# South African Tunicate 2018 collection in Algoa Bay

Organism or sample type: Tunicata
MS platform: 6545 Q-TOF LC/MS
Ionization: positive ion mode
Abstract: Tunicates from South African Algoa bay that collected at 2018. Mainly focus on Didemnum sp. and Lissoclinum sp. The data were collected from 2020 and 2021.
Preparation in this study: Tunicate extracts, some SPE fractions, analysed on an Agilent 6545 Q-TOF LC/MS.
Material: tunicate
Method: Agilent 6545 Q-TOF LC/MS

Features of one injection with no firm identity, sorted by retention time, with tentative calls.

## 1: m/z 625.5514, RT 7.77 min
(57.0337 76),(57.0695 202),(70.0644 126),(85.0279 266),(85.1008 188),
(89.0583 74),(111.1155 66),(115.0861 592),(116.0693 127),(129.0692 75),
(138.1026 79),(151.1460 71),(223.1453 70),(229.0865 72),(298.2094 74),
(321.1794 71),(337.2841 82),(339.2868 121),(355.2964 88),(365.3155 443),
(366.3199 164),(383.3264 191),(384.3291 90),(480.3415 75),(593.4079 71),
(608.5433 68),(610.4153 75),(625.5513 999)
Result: C37H73N2O5+; most likely C37H72N2O5 as [M+H]+. No structure assigned. Likely class: Carboxylic acids and derivatives.
Candidates for C37H72N2O5 [M+H]+, with the chance of each: Ornithine-containing lipid, CC(C)CCCCCCCCCCCC(=O)OC(CCCCCCCCCCCC(C)C)CC(=O)NC(CCCN)C(=O)O 0.15; CCCCCCCCCCCCCCCCC(=O)OC(CCCCCCC)CCCCCCC(=O)NC(CCCN)C(=O)O 0.07; CCCCCCCCCCCCCCC(=O)OC(CCCCCCCCCCCCCC)CC(=O)NC(CCCN)C(=O)O (in silico) 0.05; not listed 0.73
Assigned peaks: m/z 625.5513 C37H73N2O5+ precursor; m/z 383.3264 C22H43N2O3+; m/z 365.3155 C22H41N2O2+; m/z 339.2868 C21H39O3+; m/z 337.2841 C20H37N2O2+; m/z 129.0692 C10H9+; m/z 116.0693 C5H10NO2+; m/z 115.0861 C5H11N2O+; m/z 111.1155 C8H15+; m/z 85.1008 C6H13+; m/z 85.0279 C4H5O2+; m/z 70.0644 C4H8N+; m/z 57.0695 C4H9+; m/z 57.0337 C3H5O+

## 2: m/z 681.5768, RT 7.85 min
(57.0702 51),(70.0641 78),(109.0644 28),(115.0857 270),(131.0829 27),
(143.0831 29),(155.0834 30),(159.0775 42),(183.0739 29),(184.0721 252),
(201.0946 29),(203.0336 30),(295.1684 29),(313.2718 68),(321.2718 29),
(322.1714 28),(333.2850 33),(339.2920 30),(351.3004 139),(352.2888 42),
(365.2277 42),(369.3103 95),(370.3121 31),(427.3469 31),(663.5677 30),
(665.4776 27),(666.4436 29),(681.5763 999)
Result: Low-mass fragments fit 115.0857 C5H11N2O+, 109.0644 C7H9O+, 70.0641 C4H8N+, 57.0702 C4H9+. Commonly read as 70.0641 (proline immonium), though other structures fit.

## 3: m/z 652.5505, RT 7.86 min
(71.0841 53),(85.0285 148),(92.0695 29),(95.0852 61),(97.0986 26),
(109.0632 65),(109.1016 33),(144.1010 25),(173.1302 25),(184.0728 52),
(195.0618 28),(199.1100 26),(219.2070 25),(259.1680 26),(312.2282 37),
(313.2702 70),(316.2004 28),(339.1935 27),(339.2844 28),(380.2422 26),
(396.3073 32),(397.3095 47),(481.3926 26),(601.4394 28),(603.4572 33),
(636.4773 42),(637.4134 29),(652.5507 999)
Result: Low-mass fragments fit 95.0852 C7H11+, 92.0695 C3H10NO2+, 85.0285 C4H5O2+.

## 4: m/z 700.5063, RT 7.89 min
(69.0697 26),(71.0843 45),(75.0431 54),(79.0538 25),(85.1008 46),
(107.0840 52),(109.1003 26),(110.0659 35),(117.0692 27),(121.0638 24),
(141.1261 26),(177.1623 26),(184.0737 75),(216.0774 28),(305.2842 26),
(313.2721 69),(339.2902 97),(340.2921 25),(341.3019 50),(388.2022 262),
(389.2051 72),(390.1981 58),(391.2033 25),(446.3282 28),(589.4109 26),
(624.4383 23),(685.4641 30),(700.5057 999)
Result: Low-mass fragments fit 117.0692 C9H9+, 109.1003 C8H13+, 85.1008 C6H13+, 79.0538 C6H7+, 75.0431 C3H7O2+, 71.0843 C5H11+, 69.0697 C5H9+.

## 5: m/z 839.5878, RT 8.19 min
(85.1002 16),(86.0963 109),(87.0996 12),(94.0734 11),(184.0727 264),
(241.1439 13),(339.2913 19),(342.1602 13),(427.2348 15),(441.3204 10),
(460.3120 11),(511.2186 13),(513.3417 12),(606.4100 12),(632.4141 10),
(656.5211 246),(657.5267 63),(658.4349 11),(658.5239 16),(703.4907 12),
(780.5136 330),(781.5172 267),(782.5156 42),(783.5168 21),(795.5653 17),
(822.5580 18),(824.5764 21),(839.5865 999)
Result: Mass differences fit C3H9N to 780.5136. Low-mass fragments fit 86.0963 C5H12N+.

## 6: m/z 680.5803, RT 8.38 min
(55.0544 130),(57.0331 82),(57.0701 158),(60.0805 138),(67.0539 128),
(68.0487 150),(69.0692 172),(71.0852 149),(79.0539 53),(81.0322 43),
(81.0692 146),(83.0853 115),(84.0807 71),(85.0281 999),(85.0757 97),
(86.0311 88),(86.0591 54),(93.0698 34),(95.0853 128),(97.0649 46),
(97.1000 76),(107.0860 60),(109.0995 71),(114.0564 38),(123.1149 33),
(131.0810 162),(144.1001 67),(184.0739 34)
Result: Ion formula probably C41H78NO6+. A better scan would help confirm this.
Assigned peaks: m/z 107.0860 C8H11+; m/z 97.1000 C7H13+; m/z 97.0649 C6H9O+; m/z 95.0853 C7H11+; m/z 85.0281 C4H5O2+; m/z 83.0853 C6H11+; m/z 81.0692 C6H9+; m/z 81.0322 C5H5O+; m/z 79.0539 C6H7+; m/z 71.0852 C5H11+; m/z 69.0692 C5H9+; m/z 67.0539 C5H7+; m/z 57.0701 C4H9+; m/z 57.0331 C3H5O+; m/z 55.0544 C4H7+

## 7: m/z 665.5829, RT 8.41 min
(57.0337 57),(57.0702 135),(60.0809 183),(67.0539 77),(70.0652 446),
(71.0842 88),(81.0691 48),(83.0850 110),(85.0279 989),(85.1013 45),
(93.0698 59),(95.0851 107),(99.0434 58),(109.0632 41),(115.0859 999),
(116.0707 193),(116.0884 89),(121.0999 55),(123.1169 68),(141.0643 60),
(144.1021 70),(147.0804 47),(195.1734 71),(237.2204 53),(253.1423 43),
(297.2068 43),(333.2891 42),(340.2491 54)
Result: Ion formula probably C40H77N2O5+. This spectrum alone may not be enough to confirm it.
Candidates for C40H76N2O5 [M+H]+, with the chance of each: CCCCCCCCCCCCCC(CC(=O)NC(CCCN)C(=O)O)OC(=O)CCCCCCCCCC1CC1CCCCCC 0.10; CCCCCCCCCC=CCCCCCCCC(=O)OC(CCCCCCCC)CCCCCCC(=O)NC(CCCN)C(=O)O 0.05; CCCCCCC=CCCCCCCCC(=O)OC(CCCCCCCCCC)CCCCCCCC(=O)NC(CCCN)C(=O)O 0.03; CCCCCCCCC=CCCCC(CCCCCCCC(=O)NC(CCCN)C(=O)O)OC(=O)CCCCCCCCCCCC 0.03; not listed 0.79
Assigned peaks: m/z 333.2891 C21H37N2O+; m/z 253.1423 C14H21O4+; m/z 237.2204 C16H29O+; m/z 195.1734 C13H23O+; m/z 147.0804 C10H11O+; m/z 144.1021 C7H14NO2+; m/z 141.0643 C6H9N2O2+; m/z 123.1169 C9H15+; m/z 121.0999 C9H13+; m/z 116.0707 C5H10NO2+; m/z 115.0859 C5H11N2O+; m/z 99.0434 C5H7O2+; m/z 95.0851 C7H11+; m/z 93.0698 C7H9+; m/z 85.1013 C6H13+; m/z 85.0279 C4H5O2+; m/z 83.0850 C6H11+; m/z 81.0691 C6H9+; m/z 71.0842 C5H11+; m/z 70.0652 C4H8N+; m/z 67.0539 C5H7+; m/z 60.0809 C3H10N+; m/z 57.0702 C4H9+; m/z 57.0337 C3H5O+

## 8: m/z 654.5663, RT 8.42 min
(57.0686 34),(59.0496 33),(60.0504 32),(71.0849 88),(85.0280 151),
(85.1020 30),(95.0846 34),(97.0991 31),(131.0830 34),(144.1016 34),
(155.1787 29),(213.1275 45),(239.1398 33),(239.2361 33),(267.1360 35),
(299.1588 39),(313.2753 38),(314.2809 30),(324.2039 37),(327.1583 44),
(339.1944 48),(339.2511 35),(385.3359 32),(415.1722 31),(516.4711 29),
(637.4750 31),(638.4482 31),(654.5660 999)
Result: Ion formula probably C39H76NO6+. A better scan would help confirm this.

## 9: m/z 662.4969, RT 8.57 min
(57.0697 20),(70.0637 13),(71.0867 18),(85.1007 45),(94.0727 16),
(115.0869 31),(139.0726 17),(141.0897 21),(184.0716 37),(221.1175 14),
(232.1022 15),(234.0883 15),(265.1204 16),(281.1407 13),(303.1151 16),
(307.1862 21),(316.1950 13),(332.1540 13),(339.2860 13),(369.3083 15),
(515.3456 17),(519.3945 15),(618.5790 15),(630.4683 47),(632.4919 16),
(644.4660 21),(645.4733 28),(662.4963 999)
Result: Mass differences fit CH4O to 630.4683. Low-mass fragments fit 115.0869 C5H11N2O+, 85.1007 C6H13+, 57.0697 C4H9+.

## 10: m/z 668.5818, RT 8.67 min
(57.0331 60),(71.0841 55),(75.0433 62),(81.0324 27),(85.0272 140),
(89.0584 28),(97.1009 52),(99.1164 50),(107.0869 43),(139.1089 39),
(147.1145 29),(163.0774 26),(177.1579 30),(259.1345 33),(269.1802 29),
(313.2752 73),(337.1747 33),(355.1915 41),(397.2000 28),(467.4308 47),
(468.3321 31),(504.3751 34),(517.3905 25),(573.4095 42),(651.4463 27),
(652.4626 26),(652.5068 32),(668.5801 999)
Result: Ion formula probably C40H78NO6+.

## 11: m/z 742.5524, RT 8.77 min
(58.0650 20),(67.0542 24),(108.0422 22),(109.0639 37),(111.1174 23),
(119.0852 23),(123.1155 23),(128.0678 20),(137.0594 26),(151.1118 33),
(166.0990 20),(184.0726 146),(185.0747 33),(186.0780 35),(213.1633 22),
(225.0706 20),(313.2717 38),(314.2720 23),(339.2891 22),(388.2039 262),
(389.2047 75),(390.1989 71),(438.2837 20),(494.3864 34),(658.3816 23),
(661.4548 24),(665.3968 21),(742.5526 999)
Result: Low-mass fragments fit 151.1118 C10H15O+, 123.1155 C9H15+, 119.0852 C9H11+, 67.0542 C5H7+, 58.0650 C3H8N+.

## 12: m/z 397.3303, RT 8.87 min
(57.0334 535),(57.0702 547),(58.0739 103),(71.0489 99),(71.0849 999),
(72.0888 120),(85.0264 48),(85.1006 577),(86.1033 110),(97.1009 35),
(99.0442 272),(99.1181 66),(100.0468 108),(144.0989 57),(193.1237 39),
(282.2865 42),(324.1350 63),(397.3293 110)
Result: Candidate ion formulas, none certain: C24H45O4+, score 0.71. If right, neutral C24H44O4, [M+H]+. If C24H45O4+: main product ions: 99.0442 C5H7O2+, 85.1006 C6H13+, 71.0849 C5H11+, 71.0489 C4H7O+, 57.0702 C4H9+, 57.0334 C3H5O+.

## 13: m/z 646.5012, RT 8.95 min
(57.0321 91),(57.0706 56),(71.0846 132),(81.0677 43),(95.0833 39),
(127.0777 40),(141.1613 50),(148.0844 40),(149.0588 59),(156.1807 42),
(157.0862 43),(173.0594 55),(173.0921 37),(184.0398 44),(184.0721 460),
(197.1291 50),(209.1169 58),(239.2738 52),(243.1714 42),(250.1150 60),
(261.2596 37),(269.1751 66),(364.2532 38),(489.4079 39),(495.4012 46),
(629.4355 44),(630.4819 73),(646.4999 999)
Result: Low-mass fragments fit 71.0846 C5H11+.

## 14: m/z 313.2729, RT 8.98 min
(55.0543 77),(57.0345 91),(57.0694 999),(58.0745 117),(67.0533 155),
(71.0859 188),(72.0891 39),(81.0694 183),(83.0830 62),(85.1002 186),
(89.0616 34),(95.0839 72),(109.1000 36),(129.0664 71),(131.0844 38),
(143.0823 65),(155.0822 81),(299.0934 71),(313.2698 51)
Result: Likely the lipid MG 16:0 (C19H38O4, [M+H-H2O]+).
Assigned peaks: m/z 313.2698 C19H37O3+ precursor; m/z 85.1002 C6H13+; m/z 81.0694 C6H9+; m/z 71.0859 C5H11+; m/z 67.0533 C5H7+; m/z 57.0694 C4H9+; m/z 55.0543 C4H7+

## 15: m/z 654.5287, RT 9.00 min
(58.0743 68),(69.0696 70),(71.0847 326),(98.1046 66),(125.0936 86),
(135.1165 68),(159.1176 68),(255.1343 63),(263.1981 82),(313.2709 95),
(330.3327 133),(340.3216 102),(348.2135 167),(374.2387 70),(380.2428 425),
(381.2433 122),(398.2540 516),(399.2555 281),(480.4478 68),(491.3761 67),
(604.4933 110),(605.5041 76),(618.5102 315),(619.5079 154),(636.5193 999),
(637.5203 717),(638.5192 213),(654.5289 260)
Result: Ion formula probably C38H72NO7+.

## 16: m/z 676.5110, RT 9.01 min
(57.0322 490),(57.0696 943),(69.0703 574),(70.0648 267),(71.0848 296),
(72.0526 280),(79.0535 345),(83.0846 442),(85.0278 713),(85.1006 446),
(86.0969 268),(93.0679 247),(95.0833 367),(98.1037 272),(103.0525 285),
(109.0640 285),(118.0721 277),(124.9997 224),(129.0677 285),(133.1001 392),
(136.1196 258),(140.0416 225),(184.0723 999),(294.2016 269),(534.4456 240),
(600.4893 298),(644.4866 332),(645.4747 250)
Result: Low-mass fragments fit 133.1001 C10H13+, 85.1006 C6H13+, 85.0278 C4H5O2+, 83.0846 C6H11+, 79.0535 C6H7+, 71.0848 C5H11+, 70.0648 C4H8N+, 69.0703 C5H9+, 57.0696 C4H9+. Commonly read as 70.0648 (proline immonium), though other structures fit.

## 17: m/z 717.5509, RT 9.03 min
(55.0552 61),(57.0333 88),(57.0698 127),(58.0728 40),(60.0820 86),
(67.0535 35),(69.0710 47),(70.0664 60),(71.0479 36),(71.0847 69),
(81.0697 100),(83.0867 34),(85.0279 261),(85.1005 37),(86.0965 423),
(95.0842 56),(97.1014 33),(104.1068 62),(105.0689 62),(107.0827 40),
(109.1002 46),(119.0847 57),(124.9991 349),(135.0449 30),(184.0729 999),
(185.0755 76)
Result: Ion formula probably C39H78N2O7P+.
Assigned peaks: m/z 124.9991 C2H6O4P+; m/z 119.0847 C9H11+; m/z 109.1002 C8H13+; m/z 105.0689 C8H9+; m/z 104.1068 C5H14NO+; m/z 95.0842 C7H11+; m/z 86.0965 C5H12N+; m/z 85.0279 C4H5O2+; m/z 81.0697 C6H9+; m/z 71.0847 C5H11+; m/z 57.0698 C4H9+; m/z 57.0333 C3H5O+

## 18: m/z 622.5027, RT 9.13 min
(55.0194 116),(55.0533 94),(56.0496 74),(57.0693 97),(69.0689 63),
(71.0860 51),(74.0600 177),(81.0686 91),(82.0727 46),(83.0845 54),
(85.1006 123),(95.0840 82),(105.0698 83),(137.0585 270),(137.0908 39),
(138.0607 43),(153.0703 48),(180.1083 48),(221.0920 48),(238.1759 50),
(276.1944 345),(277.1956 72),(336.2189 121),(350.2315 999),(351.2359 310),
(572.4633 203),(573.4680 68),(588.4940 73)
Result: Ion formula probably C37H68NO6+. A better scan would help confirm this.
Assigned peaks: m/z 572.4633 C36H62NO4+; m/z 350.2315 C20H32NO4+; m/z 276.1944 C17H26NO2+; m/z 137.0585 C8H9O2+; m/z 105.0698 C8H9+; m/z 85.1006 C6H13+; m/z 83.0845 C6H11+; m/z 81.0686 C6H9+; m/z 71.0860 C5H11+; m/z 69.0689 C5H9+; m/z 57.0693 C4H9+; m/z 55.0533 C4H7+

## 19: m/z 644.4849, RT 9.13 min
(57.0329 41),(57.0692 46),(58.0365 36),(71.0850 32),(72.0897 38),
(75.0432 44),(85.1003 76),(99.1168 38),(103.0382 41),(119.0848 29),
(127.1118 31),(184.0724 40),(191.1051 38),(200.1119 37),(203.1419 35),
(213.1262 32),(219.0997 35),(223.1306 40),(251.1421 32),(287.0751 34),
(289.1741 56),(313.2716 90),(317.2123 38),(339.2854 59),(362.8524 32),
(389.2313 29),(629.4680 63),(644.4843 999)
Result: Low-mass fragments fit 127.1118 C8H15O+, 119.0848 C9H11+, 103.0382 C4H7O3+, 99.1168 C7H15+, 85.1003 C6H13+, 75.0432 C3H7O2+, 71.0850 C5H11+, 57.0692 C4H9+, 57.0329 C3H5O+.
